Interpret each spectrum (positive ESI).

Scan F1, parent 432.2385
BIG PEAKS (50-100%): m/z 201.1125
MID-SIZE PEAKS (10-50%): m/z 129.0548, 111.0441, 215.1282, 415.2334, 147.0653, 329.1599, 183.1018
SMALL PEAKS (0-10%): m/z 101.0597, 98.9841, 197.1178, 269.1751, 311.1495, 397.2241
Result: By mass alone: 147.0653 C6H11O4+, 129.0548 C6H9O3+, 111.0441 C6H7O2+, 101.0597 C5H9O2+. Retention time: 508 s.

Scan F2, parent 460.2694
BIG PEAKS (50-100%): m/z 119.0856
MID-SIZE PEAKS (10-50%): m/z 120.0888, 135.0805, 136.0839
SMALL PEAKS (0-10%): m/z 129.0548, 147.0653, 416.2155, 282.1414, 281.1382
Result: By mass alone: 135.0805 C9H11O+, 119.0856 C9H11+. Retention time: 513 s.

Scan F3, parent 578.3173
BIG PEAKS (50-100%): m/z 501.3061 [C26H45O9+ (loss of CH3NO3)], 301.1802 [C19H25O3+]
MID-SIZE PEAKS (10-50%): m/z 315.1613 [C22H21NO+•], 561.2545, 192.9944
SMALL PEAKS (0-10%): m/z 194.0414, 443.2813, 471.2646, 489.4021, 559.9465
Result: Ion formula C27H48NO12+; adduct and structure open. Likely class: Carboxylic acids and derivatives. A better scan would help confirm this. Confidence 0.93. Retention time: 515 s.

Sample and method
Source: Homo sapiens
Acquired on: LTQ Orbitrap Velos
Study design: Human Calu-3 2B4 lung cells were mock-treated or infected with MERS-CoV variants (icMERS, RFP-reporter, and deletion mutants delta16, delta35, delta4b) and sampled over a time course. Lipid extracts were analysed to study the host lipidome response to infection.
This injection: treatment: icMERS-CoV infection; time: 12 hours; method: lipidomics, positive mode; material: Calu-3 2B4 cells
Dataset: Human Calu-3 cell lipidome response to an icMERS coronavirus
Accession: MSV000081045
